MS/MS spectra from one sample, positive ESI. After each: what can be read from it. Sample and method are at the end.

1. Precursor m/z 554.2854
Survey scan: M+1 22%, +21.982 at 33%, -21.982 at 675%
- 70-100%: 120.9665 164.0087 [C2H8NNaO4P+] 511.2419
- 30-70%: 413.2674 [C24H38NaO4+] 554.2848 [C26H46NNaO8P+ (precursor)]
- 10-30%: 93.0708 [C7H9+] 57.0344 [C3H5O+] 67.0553 [C5H7+] 103.0398 [C4H7O3+] 301.7833 79.0549 [C6H7+] 95.0869 [C7H11+] 465.2341 145.9975 177.1505 [C9H21O3+] 449.7145 121.1028 [C9H13+] 81.0707 [C6H9+] 70.9145 185.0796 [C7H14NaO4+]
-> Tentative composition C26H46NNaO8P+. Estimated probability 0.82. RT 103 s. Collision energy 40.

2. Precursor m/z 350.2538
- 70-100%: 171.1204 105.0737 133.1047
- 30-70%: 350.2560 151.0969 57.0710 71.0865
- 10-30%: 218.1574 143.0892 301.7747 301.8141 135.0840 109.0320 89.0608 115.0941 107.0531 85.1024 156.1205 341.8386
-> By mass alone: 89.0608 C4H9O2+, 71.0865 C5H11+. Formula: undetermined. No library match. RT 107 s. Collision energy 40.

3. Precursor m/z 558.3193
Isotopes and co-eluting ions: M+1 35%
- 70-100%: 417.3005
- 30-70%: 67.0552 [C5H7+] 91.0551 [C7H7+]
- 10-30%: 81.0708 [C6H9+] 79.0551 [C6H7+] 93.0708 [C7H9+] 301.7835 55.0552 [C4H7+] 105.0708 [C8H9+]
- 0-10%: 69.0708 [C5H9+] 131.0868 [C10H11+] 95.0865 [C7H11+] 438.0981 462.9785
-> Ion formula C28H49NO8P+; adduct and structure open. Class: Glycerophospholipids. Estimated probability 1.00. RT 109 s. Collision energy 40.

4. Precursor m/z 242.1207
- 70-100%: 242.1212 [C12H20NO2S+ (precursor)]
- 30-70%: 106.0658 [C7H8N+]
- 0-10%: 93.0580 139.8496
-> Ion C12H20NO2S+, likely [M+H]+ of C12H19NO2S; structure open. Class: Benzene and substituted derivatives. Estimated probability 0.77. RT 109 s. Collision energy 40.

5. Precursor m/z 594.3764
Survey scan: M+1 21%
- 70-100%: 184.0737 [C5H15NO4P+]
- 10-30%: 86.0972 [C5H12N+] 125.0002 [C2H6O4P+]
- 0-10%: 60.0818 [C3H10N+] 594.3783 [C29H57NO9P+ (precursor)] 301.7883 71.0741 453.3211
-> Likely the lipid PC 21:1;O (C29H57NO9P, [M]+). Estimated probability 0.84. RT 104 s. Collision energy 40.

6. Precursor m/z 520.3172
- 70-100%: 104.1075 [C5H14NO+]
- 30-70%: 264.2694 [C18H34N+] 502.4983
- 10-30%: 86.0975 [C5H12N+] 184.0743 461.2448 [C21H43KO6P+] 280.2632 520.3181 [C24H52KNO6P+ (precursor)] 93.0707 [C7H9+] 79.0552 [C6H7+] 81.0709 [C6H9+] 301.7893 67.0552 [C5H7+] 69.0709 [C5H9+] 82.0663 [C5H8N+] 151.8344 427.7486 384.0949 398.0157 55.0553 [C4H7+] 83.0865 [C6H11+] 60.0815 [C3H10N+]
-> Tentative composition C24H52KNO6P+. This ion alone may not settle the call. Estimated probability 0.64. The spectrum may be mixed. RT 107 s. Collision energy 40.

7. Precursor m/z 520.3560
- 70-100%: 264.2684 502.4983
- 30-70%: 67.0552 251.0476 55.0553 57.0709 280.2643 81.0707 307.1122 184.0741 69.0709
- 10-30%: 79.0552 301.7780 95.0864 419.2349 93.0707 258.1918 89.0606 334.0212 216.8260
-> By mass alone: 95.0864 C7H11+, 93.0707 C7H9+, 89.0606 C4H9O2+, 81.0707 C6H9+, 79.0552 C6H7+, 69.0709 C5H9+, 67.0552 C5H7+. Formula: undetermined. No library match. The spectrum may be mixed. RT 103 s. Collision energy 40.

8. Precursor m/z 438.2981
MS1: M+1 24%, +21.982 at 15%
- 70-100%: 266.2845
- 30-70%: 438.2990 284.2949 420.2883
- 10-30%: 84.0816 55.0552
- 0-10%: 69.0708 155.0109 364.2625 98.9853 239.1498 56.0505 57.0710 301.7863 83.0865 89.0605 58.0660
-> Ion formula C21H45NO6P+; adduct and structure open. RT 109 s. Collision energy 40.

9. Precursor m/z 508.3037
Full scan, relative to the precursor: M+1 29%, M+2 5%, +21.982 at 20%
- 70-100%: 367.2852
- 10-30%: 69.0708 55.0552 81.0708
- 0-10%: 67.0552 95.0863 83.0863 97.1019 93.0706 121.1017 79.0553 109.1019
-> Ion formula C24H47NO8P+; adduct and structure open. RT 111 s. Collision energy 40.

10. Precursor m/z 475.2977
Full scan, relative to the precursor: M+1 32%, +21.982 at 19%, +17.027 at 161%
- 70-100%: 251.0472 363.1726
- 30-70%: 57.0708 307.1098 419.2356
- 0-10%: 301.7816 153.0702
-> Ion formula C28H44O4P+; adduct and structure open. RT 102 s. Collision energy 40.

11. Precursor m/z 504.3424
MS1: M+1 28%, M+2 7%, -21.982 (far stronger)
- 70-100%: 104.1077 [C5H14NO+] 445.2696
- 30-70%: 504.3437 [C24H52NNaO6P+ (precursor)] 86.0973 [C5H12N+]
- 0-10%: 146.9820 [C2H5NaO4P+] 60.0818 [C3H10N+] 71.0739
-> A weak lead: LPC O-16:0, C24H52NO6P, [M+Na]+. Estimated probability 0.63. RT 105 s. Collision energy 40.

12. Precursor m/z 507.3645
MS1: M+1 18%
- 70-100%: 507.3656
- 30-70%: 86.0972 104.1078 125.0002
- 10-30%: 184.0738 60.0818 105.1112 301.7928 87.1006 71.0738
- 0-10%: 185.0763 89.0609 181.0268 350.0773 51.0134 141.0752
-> Likely the lipid LPC O-18:2 (C26H52NO6P, [M+H]+). The selected precursor is its M+1 isotope peak. Estimated probability 0.86. RT 111 s. Collision energy 40.

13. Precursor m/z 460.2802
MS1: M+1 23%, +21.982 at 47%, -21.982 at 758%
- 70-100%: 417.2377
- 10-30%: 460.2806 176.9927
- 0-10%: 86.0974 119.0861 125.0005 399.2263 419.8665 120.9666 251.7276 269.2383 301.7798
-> Ion formula C21H44NNaO6P+; adduct and structure open. This scan alone may not settle the call. RT 105 s. Collision energy 40.

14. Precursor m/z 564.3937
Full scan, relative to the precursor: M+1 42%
- 70-100%: 564.3966 [C30H54N5O3S+ (precursor)] 70.0661 [C4H8N+]
- 30-70%: 81.0708 [C6H9+]
- 10-30%: 69.0711 [C5H9+] 112.0878 [C5H10N3+] 60.0568
- 0-10%: 301.8025 87.0802 [C5H11O+] 129.8568 249.8525 125.8892 63.0491
-> Tentative composition C30H54N5O3S+. This scan alone may not settle the call. Estimated probability 0.88. RT 106 s. Collision energy 40.

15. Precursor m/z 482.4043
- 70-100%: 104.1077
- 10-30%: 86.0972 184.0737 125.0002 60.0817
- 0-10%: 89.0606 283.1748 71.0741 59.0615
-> Tentative composition C25H56NO7+. Estimated probability 0.75. The spectrum may be mixed. RT 111 s. Collision energy 40.

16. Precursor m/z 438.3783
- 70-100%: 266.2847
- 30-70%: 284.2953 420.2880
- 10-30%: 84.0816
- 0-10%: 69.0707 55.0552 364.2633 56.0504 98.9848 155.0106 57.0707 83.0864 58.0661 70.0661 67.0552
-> Ion formula C23H52NO6+; adduct and structure open. This scan alone may not settle the call. Much of the strong signal is not assigned to this ion. The spectrum may be mixed. RT 108 s. Collision energy 40.

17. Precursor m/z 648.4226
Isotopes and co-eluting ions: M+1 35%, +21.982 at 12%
- 70-100%: 184.0737 [C5H15NO4P+]
- 30-70%: 86.0972 [C5H12N+]
- 10-30%: 125.0003 [C2H6O4P+]
- 0-10%: 60.0816 [C3H10N+]
-> Tentative composition C33H63NO9P+. RT 106 s. Collision energy 40.

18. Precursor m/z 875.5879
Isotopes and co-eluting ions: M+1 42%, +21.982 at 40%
- 70-100%: 438.2968
- 30-70%: 266.2839 284.2962 [C18H38NO+]
- 10-30%: 420.2922 [C28H38NO2+] 301.8041 84.0818 [C5H10N+] 69.0709 [C5H9+]
-> A weak lead: LPE O-16:1, C21H44NO6P, [2M+H]+. This ion alone may not settle the call. Estimated probability 0.68. RT 108 s. Collision energy 40.

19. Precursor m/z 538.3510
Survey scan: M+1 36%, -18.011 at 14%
- 70-100%: 184.0737 [C5H15NO4P+]
- 30-70%: 86.0973 [C5H12N+]
- 10-30%: 125.0003 [C2H6O4P+]
- 0-10%: 60.0818 [C3H10N+] 301.7760
-> Ion C26H53NO8P+, likely [M+H]+ of C26H52NO8P; structure open. Class: Glycerophospholipids. Estimated probability 0.75. RT 108 s. Collision energy 40.

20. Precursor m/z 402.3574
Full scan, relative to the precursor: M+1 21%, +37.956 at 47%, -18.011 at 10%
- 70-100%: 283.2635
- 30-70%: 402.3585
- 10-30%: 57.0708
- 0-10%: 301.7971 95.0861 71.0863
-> Tentative composition C23H48NO4+. This scan alone may not settle the call. RT 108 s. Collision energy 40.

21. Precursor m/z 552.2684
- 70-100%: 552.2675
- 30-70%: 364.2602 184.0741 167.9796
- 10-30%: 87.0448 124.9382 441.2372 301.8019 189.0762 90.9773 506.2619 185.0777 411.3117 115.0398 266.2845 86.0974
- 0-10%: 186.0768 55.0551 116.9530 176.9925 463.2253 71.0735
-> By mass alone: 115.0398 C5H7O3+, 87.0448 C4H7O2+, 86.0974 C5H12N+, 55.0551 C4H7+. Formula: undetermined. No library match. The spectrum may be mixed. RT 108 s. Collision energy 40.

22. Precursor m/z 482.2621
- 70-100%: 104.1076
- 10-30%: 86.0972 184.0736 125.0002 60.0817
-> By mass alone: 104.1076 C5H14NO+, 86.0972 C5H12N+, 60.0817 C3H10N+. Candidate ion formulas, none certain: C25H37N3NaO5+ (97% of fragment height). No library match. The spectrum may be mixed. RT 106 s. Collision energy 40.

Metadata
Sample origin: Homo sapiens
Instrument: Thermo Q Exactive HF hybrid Orbitrap
Study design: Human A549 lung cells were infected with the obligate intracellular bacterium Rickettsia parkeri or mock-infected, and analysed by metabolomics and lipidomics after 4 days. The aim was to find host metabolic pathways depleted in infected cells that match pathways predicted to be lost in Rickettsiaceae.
Treatment: mock infection (DMEM only)
Time: 4 days
Material: A549 cells
Strain: A549
Data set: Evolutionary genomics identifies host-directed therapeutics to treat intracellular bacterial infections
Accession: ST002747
